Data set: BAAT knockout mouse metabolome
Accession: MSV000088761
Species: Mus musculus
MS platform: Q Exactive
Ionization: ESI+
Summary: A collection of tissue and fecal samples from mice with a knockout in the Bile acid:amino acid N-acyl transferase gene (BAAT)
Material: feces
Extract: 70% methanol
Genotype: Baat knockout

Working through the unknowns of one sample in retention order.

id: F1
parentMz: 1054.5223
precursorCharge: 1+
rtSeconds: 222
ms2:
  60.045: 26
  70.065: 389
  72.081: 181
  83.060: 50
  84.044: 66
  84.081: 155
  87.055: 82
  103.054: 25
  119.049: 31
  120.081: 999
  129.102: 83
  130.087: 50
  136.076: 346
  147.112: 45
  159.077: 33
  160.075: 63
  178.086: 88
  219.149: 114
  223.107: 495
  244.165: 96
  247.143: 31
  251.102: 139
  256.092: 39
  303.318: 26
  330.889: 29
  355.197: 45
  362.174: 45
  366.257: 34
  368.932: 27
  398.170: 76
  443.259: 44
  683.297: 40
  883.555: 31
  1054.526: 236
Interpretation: Fragments with one fitting formula: 136.076 C8H10NO+, 129.102 C6H13N2O+, 120.081 C8H10N+, 87.055 C3H7N2O+, 84.081 C5H10N+, 84.044 C4H6NO+, 72.081 C4H10N+, 70.065 C4H8N+. Possible markers: 136.076 (tyrosine immonium), 120.081 (phenylalanine immonium), 84.081 (lysine or pipecolate immonium).

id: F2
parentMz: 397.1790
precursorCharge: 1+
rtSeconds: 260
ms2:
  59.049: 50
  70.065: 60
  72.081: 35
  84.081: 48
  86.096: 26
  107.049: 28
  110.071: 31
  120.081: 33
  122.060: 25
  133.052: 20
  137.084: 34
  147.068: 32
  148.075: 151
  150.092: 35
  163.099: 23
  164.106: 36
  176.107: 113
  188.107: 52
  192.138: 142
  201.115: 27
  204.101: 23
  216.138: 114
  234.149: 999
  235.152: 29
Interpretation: Best ion formula, uncertain: C19H29N2O5S+. (p = 0.56)

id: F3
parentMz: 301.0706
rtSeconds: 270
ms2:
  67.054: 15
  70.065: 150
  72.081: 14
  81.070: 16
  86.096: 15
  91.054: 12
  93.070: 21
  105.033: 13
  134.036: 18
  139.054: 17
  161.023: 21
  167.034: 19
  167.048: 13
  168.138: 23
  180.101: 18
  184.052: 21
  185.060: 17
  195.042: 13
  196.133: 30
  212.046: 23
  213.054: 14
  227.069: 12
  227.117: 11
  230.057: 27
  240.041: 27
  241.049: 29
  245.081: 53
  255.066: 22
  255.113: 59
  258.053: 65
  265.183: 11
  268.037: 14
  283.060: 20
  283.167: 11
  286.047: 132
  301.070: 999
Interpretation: Losses from the precursor: H2O to 283.060, CH2O2 to 255.066, C2H4O2 to 241.049. Fragments with one fitting formula: 93.070 C7H9+, 91.054 C7H7+, 86.096 C5H12N+, 81.070 C6H9+, 72.081 C4H10N+, 70.065 C4H8N+, 67.054 C5H7+. Possible markers: 70.065 (proline immonium).

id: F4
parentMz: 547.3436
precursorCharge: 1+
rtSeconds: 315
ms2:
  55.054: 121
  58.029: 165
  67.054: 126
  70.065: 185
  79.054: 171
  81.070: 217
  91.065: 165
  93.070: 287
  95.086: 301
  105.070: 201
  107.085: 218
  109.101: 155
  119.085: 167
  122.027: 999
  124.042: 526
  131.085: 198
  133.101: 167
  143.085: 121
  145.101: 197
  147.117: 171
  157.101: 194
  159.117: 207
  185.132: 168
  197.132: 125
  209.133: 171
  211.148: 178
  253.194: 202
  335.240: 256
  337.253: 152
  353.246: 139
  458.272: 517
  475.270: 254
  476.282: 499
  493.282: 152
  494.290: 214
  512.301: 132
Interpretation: Fragments with one fitting formula: 159.117 C12H15+, 145.101 C11H13+, 131.085 C10H11+, 107.085 C8H11+, 105.070 C8H9+, 95.086 C7H11+, 93.070 C7H9+, 81.070 C6H9+.

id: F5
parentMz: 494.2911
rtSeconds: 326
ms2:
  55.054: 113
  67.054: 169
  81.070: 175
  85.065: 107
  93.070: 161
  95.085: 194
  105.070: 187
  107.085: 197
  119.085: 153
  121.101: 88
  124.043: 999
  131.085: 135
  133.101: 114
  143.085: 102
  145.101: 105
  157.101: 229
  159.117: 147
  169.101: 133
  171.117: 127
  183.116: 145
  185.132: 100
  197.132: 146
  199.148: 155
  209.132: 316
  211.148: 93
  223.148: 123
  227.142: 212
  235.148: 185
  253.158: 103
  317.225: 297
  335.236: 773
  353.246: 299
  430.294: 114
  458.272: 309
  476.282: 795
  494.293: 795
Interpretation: Losses from the precursor: H2O to 476.282. Best ion formula, uncertain: C27H44NO5S+. Likely class: Steroids and steroid derivatives. (p = 0.83)

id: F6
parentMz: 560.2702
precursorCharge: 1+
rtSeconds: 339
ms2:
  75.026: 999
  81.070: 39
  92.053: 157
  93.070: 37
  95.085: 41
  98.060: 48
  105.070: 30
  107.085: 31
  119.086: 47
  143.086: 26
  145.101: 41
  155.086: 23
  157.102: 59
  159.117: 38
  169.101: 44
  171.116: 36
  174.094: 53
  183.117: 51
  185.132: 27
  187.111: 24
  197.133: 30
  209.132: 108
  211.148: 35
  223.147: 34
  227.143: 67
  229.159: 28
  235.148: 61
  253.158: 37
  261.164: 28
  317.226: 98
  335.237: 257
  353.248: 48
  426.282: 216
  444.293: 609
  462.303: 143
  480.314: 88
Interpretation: Best ion formula, uncertain: C27H46NO7S2+. (p = 0.67).
Candidates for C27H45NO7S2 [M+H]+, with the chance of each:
- CSCCNC(=O)CCC(C)C1CCC2C3C(=O)CC4CC(OS(=O)(=O)O)CCC4(C)C3CC(O)C12C (in silico), p=0.12
- none of these, p=0.88

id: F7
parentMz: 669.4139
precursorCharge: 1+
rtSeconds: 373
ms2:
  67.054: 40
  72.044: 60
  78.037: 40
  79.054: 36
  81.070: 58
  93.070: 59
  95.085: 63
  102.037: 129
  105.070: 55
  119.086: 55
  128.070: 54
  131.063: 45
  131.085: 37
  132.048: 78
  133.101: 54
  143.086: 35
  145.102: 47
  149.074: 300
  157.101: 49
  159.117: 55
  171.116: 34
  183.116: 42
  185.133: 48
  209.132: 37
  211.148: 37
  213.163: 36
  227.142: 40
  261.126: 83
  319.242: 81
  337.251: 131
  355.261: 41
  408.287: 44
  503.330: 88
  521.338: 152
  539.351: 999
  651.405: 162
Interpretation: Losses from the precursor: H2O to 651.405. Fragments with one fitting formula: 159.117 C12H15+, 133.101 C10H13+, 119.086 C9H11+, 105.070 C8H9+, 95.085 C7H11+, 93.070 C7H9+, 81.070 C6H9+, 72.044 C3H6NO+. Candidate ion formulas, none certain: C35H61N2O8S+ (score 0.20, explains 100%).

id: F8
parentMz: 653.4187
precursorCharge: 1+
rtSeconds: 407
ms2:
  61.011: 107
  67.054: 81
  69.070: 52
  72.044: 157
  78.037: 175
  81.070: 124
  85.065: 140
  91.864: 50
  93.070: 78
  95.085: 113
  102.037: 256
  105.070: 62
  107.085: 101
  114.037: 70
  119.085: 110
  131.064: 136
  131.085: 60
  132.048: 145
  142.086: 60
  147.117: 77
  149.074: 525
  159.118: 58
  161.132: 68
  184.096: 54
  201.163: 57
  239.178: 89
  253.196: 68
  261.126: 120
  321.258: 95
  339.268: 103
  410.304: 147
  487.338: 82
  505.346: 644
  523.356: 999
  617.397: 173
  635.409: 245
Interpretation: Losses from the precursor: H2O to 635.409, 2 H2O to 617.397. Fragments with one fitting formula: 119.085 C9H11+, 107.085 C8H11+, 95.085 C7H11+, 93.070 C7H9+, 85.065 C5H9O+, 81.070 C6H9+, 72.044 C3H6NO+, 67.054 C5H7+. Candidate ion formulas, none certain: C35H61N2O7S+ (score 0.27, explains 100%).

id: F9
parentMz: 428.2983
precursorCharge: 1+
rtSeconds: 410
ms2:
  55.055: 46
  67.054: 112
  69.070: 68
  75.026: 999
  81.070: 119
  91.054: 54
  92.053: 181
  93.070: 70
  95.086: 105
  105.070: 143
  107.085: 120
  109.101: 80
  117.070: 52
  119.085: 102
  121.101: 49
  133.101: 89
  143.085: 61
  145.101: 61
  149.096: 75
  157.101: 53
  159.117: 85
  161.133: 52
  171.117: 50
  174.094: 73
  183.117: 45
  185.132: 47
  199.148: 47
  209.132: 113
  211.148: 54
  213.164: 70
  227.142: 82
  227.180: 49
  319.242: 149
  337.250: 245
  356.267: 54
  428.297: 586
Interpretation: Best ion formula, uncertain: C27H42NOS+. (p = 0.51).
Candidates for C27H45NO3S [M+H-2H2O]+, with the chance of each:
- CSCCNC(=O)CCC(C)C1CCC2C3C=CC4CC(O)CCC4(C)C3CC(O)C12C (in silico), p=0.19
- none of these, p=0.81

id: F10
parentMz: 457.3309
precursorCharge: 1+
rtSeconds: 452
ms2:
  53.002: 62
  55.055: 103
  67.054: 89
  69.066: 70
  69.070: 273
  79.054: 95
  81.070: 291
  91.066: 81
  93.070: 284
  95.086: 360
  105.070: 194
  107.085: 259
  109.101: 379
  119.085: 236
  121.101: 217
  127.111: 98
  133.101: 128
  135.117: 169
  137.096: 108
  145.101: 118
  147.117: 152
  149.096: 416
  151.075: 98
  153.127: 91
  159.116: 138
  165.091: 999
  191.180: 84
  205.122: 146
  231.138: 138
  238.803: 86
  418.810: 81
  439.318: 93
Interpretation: Composition C29H45O4+; not identified further. Likely class: Prenol lipids. A better scan would help confirm this. (p = 0.98)

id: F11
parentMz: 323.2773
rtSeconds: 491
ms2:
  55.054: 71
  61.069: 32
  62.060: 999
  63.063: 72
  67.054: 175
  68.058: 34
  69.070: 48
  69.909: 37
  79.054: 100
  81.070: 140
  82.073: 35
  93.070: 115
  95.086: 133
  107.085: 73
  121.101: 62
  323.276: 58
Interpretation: Probably NAE 18:3, C20H35NO2, as [M+H]+. What was isolated is the M+1 isotope of that ion. (p = 0.84)
